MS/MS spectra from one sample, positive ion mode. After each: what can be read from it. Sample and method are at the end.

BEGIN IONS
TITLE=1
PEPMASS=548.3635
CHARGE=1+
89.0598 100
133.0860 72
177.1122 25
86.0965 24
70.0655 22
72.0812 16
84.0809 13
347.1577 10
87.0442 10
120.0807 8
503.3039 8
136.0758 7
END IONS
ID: Best ion formula, uncertain: C24H54NO12+. Retention time: 143 s.
Annotated peaks: m/z 503.3039 C22H47O12+ loss of C2H7N | m/z 177.1122 C8H17O4+ | m/z 136.0758 C8H10NO+ | m/z 133.0860 C6H13O3+ | m/z 120.0807 C8H10N+ | m/z 89.0598 C4H9O2+ | m/z 87.0442 C4H7O2+ | m/z 86.0965 C5H12N+ | m/z 84.0809 C5H10N+ | m/z 72.0812 C4H10N+ | m/z 70.0655 C4H8N+

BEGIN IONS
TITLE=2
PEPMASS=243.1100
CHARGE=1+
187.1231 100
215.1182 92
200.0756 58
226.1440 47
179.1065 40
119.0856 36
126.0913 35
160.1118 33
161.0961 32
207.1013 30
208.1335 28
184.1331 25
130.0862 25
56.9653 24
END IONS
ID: Fragments with one fitting formula: 160.1118 C11H14N+, 119.0856 C9H11+. Retention time: 143 s.

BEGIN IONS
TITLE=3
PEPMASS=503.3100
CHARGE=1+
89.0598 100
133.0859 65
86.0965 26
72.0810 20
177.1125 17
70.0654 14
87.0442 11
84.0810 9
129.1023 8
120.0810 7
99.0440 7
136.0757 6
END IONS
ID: Formula candidates: C28H43N2O6+ 0.15. Fragments with one fitting formula: 120.0810 C8H10N+, 89.0598 C4H9O2+, 87.0442 C4H7O2+, 86.0965 C5H12N+, 84.0810 C5H10N+, 72.0810 C4H10N+, 70.0654 C4H8N+. Retention time: 143 s.

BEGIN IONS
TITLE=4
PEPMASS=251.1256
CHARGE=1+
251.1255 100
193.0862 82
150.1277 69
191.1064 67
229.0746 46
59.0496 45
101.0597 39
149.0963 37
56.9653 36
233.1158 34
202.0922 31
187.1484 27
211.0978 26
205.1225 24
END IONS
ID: Neutral losses: H2O to 233.1158. Fragments with one fitting formula: 59.0496 C3H7O+. Retention time: 143 s.

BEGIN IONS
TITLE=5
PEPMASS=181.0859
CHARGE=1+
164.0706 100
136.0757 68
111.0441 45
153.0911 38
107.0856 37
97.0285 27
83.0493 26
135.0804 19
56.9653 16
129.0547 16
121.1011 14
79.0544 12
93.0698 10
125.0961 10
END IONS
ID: Best ion formula, uncertain: C10H13O3+. Retention time: 144 s.
Annotated peaks: m/z 153.0911 C9H13O2+ loss of CO | m/z 135.0804 C9H11O+ loss of CH2O2 | m/z 129.0547 C6H9O3+ loss of C4H4 | m/z 125.0961 C8H13O+ loss of C2O2 | m/z 111.0441 C6H7O2+ loss of C4H6O | m/z 107.0856 C8H11+ loss of C2H2O3 | m/z 97.0285 C5H5O2+ loss of C5H8O | m/z 93.0698 C7H9+ loss of C3H4O3 | m/z 83.0493 C5H7O+ loss of C5H6O2 | m/z 79.0544 C6H7+ loss of C4H6O3

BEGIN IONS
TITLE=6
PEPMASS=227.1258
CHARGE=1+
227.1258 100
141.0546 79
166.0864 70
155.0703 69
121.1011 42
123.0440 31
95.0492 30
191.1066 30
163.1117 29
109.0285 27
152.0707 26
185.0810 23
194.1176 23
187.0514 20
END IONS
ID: Unassigned. Retention time: 144 s.

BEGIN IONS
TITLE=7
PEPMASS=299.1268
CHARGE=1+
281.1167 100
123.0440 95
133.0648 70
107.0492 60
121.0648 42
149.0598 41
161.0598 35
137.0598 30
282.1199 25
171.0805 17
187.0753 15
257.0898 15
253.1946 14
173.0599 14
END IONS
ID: C18H19O4+; most likely C18H18O4 as [M+H]+. No structure assigned. Retention time: 145 s.
Annotated peaks: m/z 281.1167 C18H17O3+ loss of H2O | m/z 187.0753 C12H11O2+ loss of C6H8O2 | m/z 173.0599 C11H9O2+ loss of C7H10O2 | m/z 171.0805 C12H11O+ loss of C6H8O3 | m/z 161.0598 C10H9O2+ loss of C8H10O2 | m/z 149.0598 C9H9O2+ loss of C9H10O2 | m/z 137.0598 C8H9O2+ loss of C10H10O2 | m/z 133.0648 C9H9O+ loss of C9H10O3 | m/z 123.0440 C7H7O2+ loss of C11H12O2 | m/z 121.0648 C8H9O+ loss of C10H10O3 | m/z 107.0492 C7H7O+ loss of C11H12O3
Ranked candidates for C18H18O4 [M+H]+: Enterolactone, O=C1OCC(Cc2cccc(O)c2)C1Cc1cccc(O)c1: 40% | other: 60%

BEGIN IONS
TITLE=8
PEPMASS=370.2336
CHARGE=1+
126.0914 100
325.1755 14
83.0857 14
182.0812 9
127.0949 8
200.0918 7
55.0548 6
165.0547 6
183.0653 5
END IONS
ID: Formula candidates: C18H32N3O5+ 0.59. Top candidate: [M+H]+ of C18H31N3O5. If C18H32N3O5+: fragment formulas: 325.1755 C16H25N2O5+, 200.0918 C9H14NO4+, 183.0653 C9H11O4+, 182.0812 C9H12NO3+, 165.0547 C9H9O3+, 126.0914 C7H12NO+, 83.0857 C6H11+, 55.0548 C4H7+. Neutral losses: C2H7N to 325.1755. Retention time: 145 s.

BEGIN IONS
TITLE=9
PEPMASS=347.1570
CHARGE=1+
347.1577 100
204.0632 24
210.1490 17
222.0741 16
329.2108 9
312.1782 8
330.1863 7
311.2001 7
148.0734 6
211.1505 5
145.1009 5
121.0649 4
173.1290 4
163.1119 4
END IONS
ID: Formula candidates: C19H21F2N2O2+ 0.74. Top candidate: [M+H]+ of C19H20F2N2O2. If C19H21F2N2O2+: fragments: 222.0741 C12H10F2NO+, 204.0632 C12H8F2N+, 173.1290 C8H17N2O2+, 145.1009 C11H13+. Retention time: 146 s.

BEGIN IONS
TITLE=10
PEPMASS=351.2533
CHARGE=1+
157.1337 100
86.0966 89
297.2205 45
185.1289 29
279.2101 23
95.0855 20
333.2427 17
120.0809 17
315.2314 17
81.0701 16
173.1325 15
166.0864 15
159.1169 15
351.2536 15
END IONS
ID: Neutral losses: H2O to 333.2427, 2 H2O to 315.2314, 3 H2O to 297.2205. Fragments with one fitting formula: 173.1325 C13H17+, 159.1169 C12H15+, 120.0809 C8H10N+, 95.0855 C7H11+, 86.0966 C5H12N+, 81.0701 C6H9+. Retention time: 146 s.

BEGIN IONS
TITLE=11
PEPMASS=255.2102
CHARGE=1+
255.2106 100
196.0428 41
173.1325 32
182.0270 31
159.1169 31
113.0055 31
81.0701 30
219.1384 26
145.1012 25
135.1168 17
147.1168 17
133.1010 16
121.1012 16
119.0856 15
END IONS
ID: Fragments with one fitting formula: 173.1325 C13H17+, 159.1169 C12H15+, 147.1168 C11H15+, 145.1012 C11H13+, 135.1168 C10H15+, 133.1010 C10H13+, 119.0856 C9H11+, 81.0701 C6H9+. Retention time: 146 s.

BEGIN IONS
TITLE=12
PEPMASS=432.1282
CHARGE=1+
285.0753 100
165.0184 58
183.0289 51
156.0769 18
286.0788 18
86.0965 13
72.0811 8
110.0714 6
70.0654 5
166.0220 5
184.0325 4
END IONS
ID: Fragments with one fitting formula: 86.0965 C5H12N+, 72.0811 C4H10N+, 70.0654 C4H8N+. Retention time: 146 s.

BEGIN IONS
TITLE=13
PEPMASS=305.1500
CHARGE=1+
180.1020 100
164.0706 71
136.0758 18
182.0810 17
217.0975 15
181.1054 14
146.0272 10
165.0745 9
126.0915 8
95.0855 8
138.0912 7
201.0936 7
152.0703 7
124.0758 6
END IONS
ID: Ion formula C16H21N2O4+; adduct and structure open. This scan alone may not settle the call. Retention time: 146 s.
Annotated peaks: m/z 217.0975 C12H13N2O2+ loss of C4H8O2 | m/z 182.0810 C9H12NO3+ loss of C7H9NO | m/z 180.1020 C10H14NO2+ loss of C6H7NO2 | m/z 164.0706 C9H10NO2+ loss of C7H11NO2 | m/z 152.0703 C8H10NO2+ loss of C8H11NO2 | m/z 138.0912 C8H12NO+ loss of C8H9NO3 | m/z 136.0758 C8H10NO+ loss of C8H11NO3 | m/z 126.0915 C7H12NO+ loss of C9H9NO3 | m/z 124.0758 C7H10NO+ loss of C9H11NO3 | m/z 95.0855 C7H11+

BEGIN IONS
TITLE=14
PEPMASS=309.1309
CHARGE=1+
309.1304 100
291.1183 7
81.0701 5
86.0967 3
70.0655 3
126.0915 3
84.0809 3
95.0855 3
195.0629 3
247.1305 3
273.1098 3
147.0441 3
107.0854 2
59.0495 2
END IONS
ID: Formula candidates: C11H21N2O8+ 0.10. Neutral losses: 2 H2O to 273.1098. Fragments with one fitting formula: 107.0854 C8H11+, 95.0855 C7H11+, 86.0967 C5H12N+, 84.0809 C5H10N+, 81.0701 C6H9+, 70.0655 C4H8N+, 59.0495 C3H7O+. Retention time: 147 s.

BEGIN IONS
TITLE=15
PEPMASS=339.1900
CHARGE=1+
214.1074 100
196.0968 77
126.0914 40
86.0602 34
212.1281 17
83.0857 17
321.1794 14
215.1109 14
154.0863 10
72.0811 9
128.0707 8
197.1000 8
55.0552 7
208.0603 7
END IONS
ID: Formula candidates: C17H27N2O5+ 0.78. Top candidate: [M+H]+ of C17H26N2O5. If C17H27N2O5+: fragment formulas: 321.1794 C17H25N2O4+, 214.1074 C10H16NO4+, 212.1281 C11H18NO3+, 208.0603 C10H10NO4+, 196.0968 C10H14NO3+, 154.0863 C8H12NO2+, 128.0707 C6H10NO2+, 126.0914 C7H12NO+, 86.0602 C4H8NO+, 83.0857 C6H11+, 72.0811 C4H10N+, 55.0552 C4H7+. Neutral losses: H2O to 321.1794. Retention time: 147 s.

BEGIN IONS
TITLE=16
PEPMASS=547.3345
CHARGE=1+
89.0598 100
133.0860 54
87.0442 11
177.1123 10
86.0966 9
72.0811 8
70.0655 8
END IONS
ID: [M+H]+ of C24H50O13, probably dodecaethylene glycol, OCCOCCOCCOCCOCCOCCOCCOCCOCCOCCOCCOCCO. Likely class: Organooxygen compounds. Retention time: 148 s.
Annotated peaks: m/z 177.1123 C8H17O4+ | m/z 133.0860 C6H13O3+ | m/z 89.0598 C4H9O2+ | m/z 87.0442 C4H7O2+
Ranked candidates for C24H50O13 [M+H]+: dodecaethylene glycol, OCCOCCOCCOCCOCCOCCOCCOCCOCCOCCOCCOCCO: 82% | other: 18%

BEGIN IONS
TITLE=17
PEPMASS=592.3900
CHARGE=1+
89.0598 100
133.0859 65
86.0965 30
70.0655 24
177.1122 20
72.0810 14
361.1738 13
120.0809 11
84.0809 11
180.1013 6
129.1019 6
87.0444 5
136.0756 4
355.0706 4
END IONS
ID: Best ion formula, uncertain: C26H58NO13+. Likely class: Organooxygen compounds. This scan alone may not settle the call. Retention time: 148 s.
Annotated peaks: m/z 180.1013 C10H14NO2+ | m/z 177.1122 C8H17O4+ | m/z 133.0859 C6H13O3+ | m/z 89.0598 C4H9O2+ | m/z 87.0444 C4H7O2+

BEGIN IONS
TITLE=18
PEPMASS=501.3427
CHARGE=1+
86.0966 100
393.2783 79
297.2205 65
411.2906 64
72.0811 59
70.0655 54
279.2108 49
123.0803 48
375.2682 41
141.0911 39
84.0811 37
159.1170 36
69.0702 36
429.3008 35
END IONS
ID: Fragments with one fitting formula: 159.1170 C12H15+, 86.0966 C5H12N+, 84.0811 C5H10N+, 72.0811 C4H10N+, 70.0655 C4H8N+, 69.0702 C5H9+. Retention time: 148 s.

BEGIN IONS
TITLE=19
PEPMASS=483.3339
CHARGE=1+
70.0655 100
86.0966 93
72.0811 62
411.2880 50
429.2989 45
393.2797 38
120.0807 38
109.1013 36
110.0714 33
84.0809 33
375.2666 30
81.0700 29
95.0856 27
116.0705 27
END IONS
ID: Fragments with one fitting formula: 120.0807 C8H10N+, 116.0705 C5H10NO2+, 109.1013 C8H13+, 95.0856 C7H11+, 86.0966 C5H12N+, 84.0809 C5H10N+, 81.0700 C6H9+, 72.0811 C4H10N+, 70.0655 C4H8N+. Retention time: 148 s.

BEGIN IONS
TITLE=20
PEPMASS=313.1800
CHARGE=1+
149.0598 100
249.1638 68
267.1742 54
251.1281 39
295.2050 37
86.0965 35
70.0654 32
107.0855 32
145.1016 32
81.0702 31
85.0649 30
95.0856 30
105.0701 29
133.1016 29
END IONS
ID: Neutral losses: CH2O2 to 267.1742, CH2O2 + H2O to 249.1638. Fragments with one fitting formula: 145.1016 C11H13+, 133.1016 C10H13+, 107.0855 C8H11+, 105.0701 C8H9+, 95.0856 C7H11+, 86.0965 C5H12N+, 81.0702 C6H9+, 70.0654 C4H8N+. Retention time: 149 s.

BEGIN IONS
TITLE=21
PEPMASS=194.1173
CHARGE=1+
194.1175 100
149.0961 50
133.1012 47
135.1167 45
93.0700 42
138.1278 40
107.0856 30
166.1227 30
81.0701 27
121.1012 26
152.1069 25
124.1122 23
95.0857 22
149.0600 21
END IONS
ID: C11H16NO2+; most likely C11H15NO2 as [M+H]+. No structure assigned. Retention time: 149 s.
Annotated peaks: m/z 194.1175 C11H16NO2+ precursor | m/z 166.1227 C10H16NO+ loss of CO | m/z 152.1069 C9H14NO+ loss of C2H2O | m/z 149.0961 C10H13O+ loss of CH3NO | m/z 149.0600 C9H9O2+ loss of C2H7N | m/z 138.1278 C9H16N+ loss of C2O2 | m/z 135.1167 C10H15+ loss of CHNO2 | m/z 133.1012 C10H13+ loss of CH3NO2 | m/z 124.1122 C8H14N+ loss of C3H2O2 | m/z 107.0856 C8H11+ loss of C3H5NO2 | m/z 95.0857 C7H11+ loss of C4H5NO2 | m/z 93.0700 C7H9+ loss of C4H7NO2 | m/z 81.0701 C6H9+ loss of C5H7NO2

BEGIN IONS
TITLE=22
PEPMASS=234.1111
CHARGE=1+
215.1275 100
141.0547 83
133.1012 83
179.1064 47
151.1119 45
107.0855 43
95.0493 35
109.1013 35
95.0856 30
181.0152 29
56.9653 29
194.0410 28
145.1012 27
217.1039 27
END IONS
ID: Best ion formula, uncertain: C11H17NNaO3+. This ion alone may not settle the call. Retention time: 149 s.
Annotated peaks: m/z 179.1064 C11H15O2+ loss of H2NNaO | m/z 151.1119 C10H15O+ loss of CH2NNaO2 | m/z 145.1012 C11H13+ loss of H4NNaO3 | m/z 141.0547 C7H9O3+ loss of C4H8NNa | m/z 133.1012 C10H13+ loss of CH4NNaO3 | m/z 109.1013 C8H13+ loss of C3H4NNaO3 | m/z 107.0855 C8H11+ loss of C3H6NNaO3 | m/z 95.0856 C7H11+ loss of C4H6NNaO3 | m/z 95.0493 C6H7O+ loss of C5H10NNaO2

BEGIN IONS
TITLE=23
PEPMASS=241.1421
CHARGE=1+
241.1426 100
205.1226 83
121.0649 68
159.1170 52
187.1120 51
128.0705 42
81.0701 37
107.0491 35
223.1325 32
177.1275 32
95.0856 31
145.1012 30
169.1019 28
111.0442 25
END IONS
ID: Neutral losses: H2O to 223.1325. Fragments with one fitting formula: 95.0856 C7H11+, 81.0701 C6H9+. Retention time: 149 s.

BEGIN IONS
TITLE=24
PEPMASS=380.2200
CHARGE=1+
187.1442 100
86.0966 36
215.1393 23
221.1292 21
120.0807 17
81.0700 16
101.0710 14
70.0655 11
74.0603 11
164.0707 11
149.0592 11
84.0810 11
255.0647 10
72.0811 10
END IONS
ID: Tentatively Thr-Ile-Phe, CCC(C)C(NC(=O)C(N)C(C)O)C(=O)NC(Cc1ccccc1)C(=O)O or a related isomer (C19H29N3O5, [M+H]+). Retention time: 149 s.
Annotated peaks: m/z 221.1292 C12H17N2O2+ loss of C7H13NO3 | m/z 215.1393 C10H19N2O3+ loss of C9H11NO2 | m/z 187.1442 C9H19N2O2+ loss of C10H11NO3 | m/z 164.0707 C9H10NO2+ | m/z 149.0592 C9H9O2+ | m/z 120.0807 C8H10N+ | m/z 101.0710 C4H9N2O+ | m/z 86.0966 C5H12N+ | m/z 84.0810 C5H10N+ | m/z 81.0700 C6H9+ | m/z 74.0603 C3H8NO+ | m/z 72.0811 C4H10N+ | m/z 70.0655 C4H8N+

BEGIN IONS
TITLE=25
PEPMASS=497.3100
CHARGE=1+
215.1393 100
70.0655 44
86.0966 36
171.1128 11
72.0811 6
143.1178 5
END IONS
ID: Best ion formula, uncertain: C23H41N6O6+. This ion alone may not settle the call. Retention time: 150 s.
Annotated peaks: m/z 215.1393 C10H19N2O3+ | m/z 171.1128 C8H15N2O2+ | m/z 143.1178 C7H15N2O+ | m/z 86.0966 C5H12N+ | m/z 72.0811 C4H10N+ | m/z 70.0655 C4H8N+

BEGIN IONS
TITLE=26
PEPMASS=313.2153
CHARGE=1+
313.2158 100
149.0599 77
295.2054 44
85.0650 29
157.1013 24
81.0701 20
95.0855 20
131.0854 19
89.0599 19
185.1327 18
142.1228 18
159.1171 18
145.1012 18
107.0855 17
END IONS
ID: Neutral losses: H2O to 295.2054. Fragments with one fitting formula: 159.1171 C12H15+, 157.1013 C12H13+, 145.1012 C11H13+, 131.0854 C10H11+, 107.0855 C8H11+, 95.0855 C7H11+, 89.0599 C4H9O2+, 81.0701 C6H9+. Retention time: 150 s.

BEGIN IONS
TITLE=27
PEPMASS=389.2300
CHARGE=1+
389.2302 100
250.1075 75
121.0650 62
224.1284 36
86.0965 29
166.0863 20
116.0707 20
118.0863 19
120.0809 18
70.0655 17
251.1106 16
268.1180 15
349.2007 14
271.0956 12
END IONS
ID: Fragments with one fitting formula: 120.0809 C8H10N+, 118.0863 C5H12NO2+, 116.0707 C5H10NO2+, 86.0965 C5H12N+, 70.0655 C4H8N+. Retention time: 150 s.

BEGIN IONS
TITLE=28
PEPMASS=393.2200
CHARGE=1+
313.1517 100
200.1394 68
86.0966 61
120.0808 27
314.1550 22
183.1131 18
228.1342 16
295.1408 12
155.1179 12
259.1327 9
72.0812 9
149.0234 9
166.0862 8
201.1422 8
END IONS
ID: Formula candidates: C21H33N2O3S+ 0.13. Fragments with one fitting formula: 120.0808 C8H10N+, 86.0966 C5H12N+, 72.0812 C4H10N+. Retention time: 151 s.

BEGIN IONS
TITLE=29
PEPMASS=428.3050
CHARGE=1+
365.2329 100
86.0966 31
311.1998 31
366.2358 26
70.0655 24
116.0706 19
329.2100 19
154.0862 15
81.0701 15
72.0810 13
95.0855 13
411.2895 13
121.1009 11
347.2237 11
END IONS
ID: Fragments with one fitting formula: 116.0706 C5H10NO2+, 95.0855 C7H11+, 86.0966 C5H12N+, 81.0701 C6H9+, 72.0810 C4H10N+, 70.0655 C4H8N+. Retention time: 151 s.

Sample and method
Organism: Rattus norvegicus
Mass spectrometer: Q Exactive
Material: feces
Study: ONR RatStudy
